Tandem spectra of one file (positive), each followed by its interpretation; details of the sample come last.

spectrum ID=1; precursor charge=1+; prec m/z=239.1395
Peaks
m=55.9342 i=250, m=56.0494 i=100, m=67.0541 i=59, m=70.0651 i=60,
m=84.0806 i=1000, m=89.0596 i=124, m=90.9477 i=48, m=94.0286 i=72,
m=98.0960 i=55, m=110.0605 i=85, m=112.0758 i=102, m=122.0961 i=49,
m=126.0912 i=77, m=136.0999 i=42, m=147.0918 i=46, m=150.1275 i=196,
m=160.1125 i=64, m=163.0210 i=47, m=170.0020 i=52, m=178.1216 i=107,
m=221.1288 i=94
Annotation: Ion formula probably C12H19N2O3+. Eluted at 3.2 min.
Assigned peaks: 221.1288 C12H17N2O2+ (H2O lost); 178.1216 C11H16NO+ (CH3NO2 lost); 160.1125 C11H14N+ (CH5NO3 lost); 150.1275 C10H16N+ (C2H3NO3 lost); 147.0918 C9H11N2+ (C3H8O3 lost); 126.0912 C7H12NO+; 122.0961 C8H12N+; 112.0758 C6H10NO+; 110.0605 C6H8NO+; 98.0960 C6H12N+; 94.0286 C5H4NO+; 84.0806 C5H10N+; 70.0651 C4H8N+; 67.0541 C5H7+; 56.0494 C3H6N+

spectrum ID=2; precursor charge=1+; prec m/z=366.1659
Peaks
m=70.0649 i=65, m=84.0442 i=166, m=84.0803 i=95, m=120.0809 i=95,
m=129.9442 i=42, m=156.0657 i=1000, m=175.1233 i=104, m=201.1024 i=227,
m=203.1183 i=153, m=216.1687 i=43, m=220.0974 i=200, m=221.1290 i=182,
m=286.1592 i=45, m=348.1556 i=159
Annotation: C17H24N3O6+; most likely C17H23N3O6 as [M+H]+. No structure assigned. This scan alone may not settle the call. Eluted at 3.1 min.
Ranked candidates for C17H23N3O6 [M+H]+: CC(N)C(=O)NC(CCC(=O)NC(Cc1ccccc1)C(=O)O)C(=O)O (in silico) (0.16); other (0.84)
Assigned peaks: 348.1556 C17H22N3O5+ (H2O lost); 221.1290 C12H17N2O2+; 220.0974 C12H14NO3+; 203.1183 C12H15N2O+; 201.1024 C12H13N2O+; 175.1233 C11H15N2+; 156.0657 C7H10NO3+; 120.0809 C8H10N+; 84.0803 C5H10N+; 84.0442 C4H6NO+; 70.0649 C4H8N+

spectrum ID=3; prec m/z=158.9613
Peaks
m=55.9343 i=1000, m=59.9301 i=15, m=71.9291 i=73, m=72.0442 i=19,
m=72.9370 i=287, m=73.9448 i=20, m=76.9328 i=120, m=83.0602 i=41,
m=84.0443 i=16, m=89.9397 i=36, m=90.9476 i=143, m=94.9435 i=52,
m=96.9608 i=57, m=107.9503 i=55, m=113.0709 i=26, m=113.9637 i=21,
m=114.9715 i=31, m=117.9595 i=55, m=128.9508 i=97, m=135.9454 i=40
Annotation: Reads as inorganic or metal-containing ion. Eluted at 3.2 min.

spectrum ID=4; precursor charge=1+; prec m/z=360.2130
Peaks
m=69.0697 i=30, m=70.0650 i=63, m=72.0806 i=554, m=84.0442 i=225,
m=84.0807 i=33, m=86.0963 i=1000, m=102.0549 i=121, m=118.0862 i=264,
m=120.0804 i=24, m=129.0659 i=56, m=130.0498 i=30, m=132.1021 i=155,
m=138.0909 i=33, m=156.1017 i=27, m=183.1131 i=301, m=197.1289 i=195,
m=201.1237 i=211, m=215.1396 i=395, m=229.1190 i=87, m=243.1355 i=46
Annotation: [M+H]+ of C16H29N3O6; a weak lead is Glu-Val-Leu, CC(C)CC(NC(=O)C(NC(=O)C(N)CCC(=O)O)C(C)C)C(=O)O or something close to it. Likely class: Polypeptides. Eluted at 3.2 min.
Ranked candidates for C16H29N3O6 [M+H]+: Glu-Val-Ile, CCC(C)C(NC(=O)C(NC(=O)C(N)CCC(=O)O)C(C)C)C(=O)O (0.30); Glu-Val-Leu, CC(C)CC(NC(=O)C(NC(=O)C(N)CCC(=O)O)C(C)C)C(=O)O (0.10); other (0.60)
Assigned peaks: 229.1190 C10H17N2O4+; 215.1396 C10H19N2O3+; 201.1237 C9H17N2O3+; 197.1289 C10H17N2O2+; 183.1131 C9H15N2O2+; 132.1021 C6H14NO2+; 129.0659 C5H9N2O2+; 118.0862 C5H12NO2+; 102.0549 C4H8NO2+; 86.0963 C5H12N+; 84.0442 C4H6NO+; 72.0806 C4H10N+; 70.0650 C4H8N+

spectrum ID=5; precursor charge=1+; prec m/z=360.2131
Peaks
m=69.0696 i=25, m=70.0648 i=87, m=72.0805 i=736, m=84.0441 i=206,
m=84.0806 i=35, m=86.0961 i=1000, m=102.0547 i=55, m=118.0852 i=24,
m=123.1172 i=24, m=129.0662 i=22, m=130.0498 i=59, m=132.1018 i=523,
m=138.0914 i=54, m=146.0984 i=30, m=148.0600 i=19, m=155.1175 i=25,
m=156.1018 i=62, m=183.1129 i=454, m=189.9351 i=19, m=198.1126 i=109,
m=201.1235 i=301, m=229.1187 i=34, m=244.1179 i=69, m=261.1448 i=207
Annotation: [M+H]+ of C16H29N3O6; a weak lead is Glu-Val-Leu, CC(C)CC(NC(=O)C(NC(=O)C(N)CCC(=O)O)C(C)C)C(=O)O or something close to it. Likely class: Polypeptides. Eluted at 3.1 min.
Ranked candidates for C16H29N3O6 [M+H]+: Glu-Val-Ile, CCC(C)C(NC(=O)C(NC(=O)C(N)CCC(=O)O)C(C)C)C(=O)O (0.30); Glu-Val-Leu, CC(C)CC(NC(=O)C(NC(=O)C(N)CCC(=O)O)C(C)C)C(=O)O (0.10); other (0.60)
Assigned peaks: 261.1448 C11H21N2O5+ (C5H9NO lost); 244.1179 C11H18NO5+; 201.1235 C9H17N2O3+; 198.1126 C10H16NO3+; 183.1129 C9H15N2O2+; 156.1018 C8H14NO2+; 138.0914 C8H12NO+; 132.1018 C6H14NO2+; 130.0498 C5H8NO3+; 102.0547 C4H8NO2+; 86.0961 C5H12N+; 84.0441 C4H6NO+; 72.0805 C4H10N+; 70.0648 C4H8N+

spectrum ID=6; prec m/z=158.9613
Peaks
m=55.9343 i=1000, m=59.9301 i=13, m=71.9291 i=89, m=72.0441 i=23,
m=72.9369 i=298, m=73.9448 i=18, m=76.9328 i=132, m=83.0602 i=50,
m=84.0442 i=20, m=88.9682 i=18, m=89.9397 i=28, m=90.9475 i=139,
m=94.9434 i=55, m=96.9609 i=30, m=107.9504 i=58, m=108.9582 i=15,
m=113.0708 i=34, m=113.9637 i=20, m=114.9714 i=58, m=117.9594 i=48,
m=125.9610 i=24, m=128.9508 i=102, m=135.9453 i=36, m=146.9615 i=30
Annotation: Reads as inorganic or metal-containing ion. Eluted at 3.1 min.

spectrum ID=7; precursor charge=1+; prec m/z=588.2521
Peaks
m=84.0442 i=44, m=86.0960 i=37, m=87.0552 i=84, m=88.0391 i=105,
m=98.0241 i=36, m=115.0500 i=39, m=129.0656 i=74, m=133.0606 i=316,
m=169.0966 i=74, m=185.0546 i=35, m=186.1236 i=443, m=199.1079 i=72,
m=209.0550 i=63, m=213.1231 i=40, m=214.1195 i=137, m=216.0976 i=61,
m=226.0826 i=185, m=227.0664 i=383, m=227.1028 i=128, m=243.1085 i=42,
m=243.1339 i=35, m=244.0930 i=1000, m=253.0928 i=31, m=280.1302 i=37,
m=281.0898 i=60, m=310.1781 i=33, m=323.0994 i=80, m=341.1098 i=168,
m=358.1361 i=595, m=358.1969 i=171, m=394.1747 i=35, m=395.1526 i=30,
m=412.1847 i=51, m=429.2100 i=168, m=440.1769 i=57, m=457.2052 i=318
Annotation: C24H38N5O12+; most likely C24H37N5O12 as [M+H]+. No structure assigned. This scan alone may not settle the call. Eluted at 3.1 min.
Assigned peaks: 412.1847 C22H26N3O5+; 358.1969 C16H28N3O6+; 358.1361 C13H20N5O7+; 341.1098 C13H17N4O7+; 244.0930 C9H14N3O5+; 243.1085 C9H15N4O4+; 227.1028 C10H15N2O4+; 227.0664 C9H11N2O5+; 226.0826 C9H12N3O4+; 216.0976 C8H14N3O4+; 213.1231 C10H17N2O3+; 209.0550 C9H9N2O4+; 199.1079 C9H15N2O3+; 186.1236 C8H16N3O2+; 169.0966 C8H13N2O2+; 133.0606 C4H9N2O3+; 129.0656 C5H9N2O2+; 88.0391 C3H6NO2+; 87.0552 C3H7N2O+; 84.0442 C4H6NO+

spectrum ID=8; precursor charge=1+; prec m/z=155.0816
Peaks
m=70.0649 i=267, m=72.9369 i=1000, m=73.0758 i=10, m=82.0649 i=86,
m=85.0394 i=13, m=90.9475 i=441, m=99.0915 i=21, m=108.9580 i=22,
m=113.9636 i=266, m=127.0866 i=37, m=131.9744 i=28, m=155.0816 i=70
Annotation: Ion formula probably C7H11N2O2+. Much of the strong signal is not assigned to this ion. Eluted at 3.1 min.

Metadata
Species: Amycolatopsis japonicum
MS platform: Orbitrap ID-X
Preparation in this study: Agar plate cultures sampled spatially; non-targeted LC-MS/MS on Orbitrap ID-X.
Setting: agar plate
Genotype: EDDS gene deletion mutant
Title: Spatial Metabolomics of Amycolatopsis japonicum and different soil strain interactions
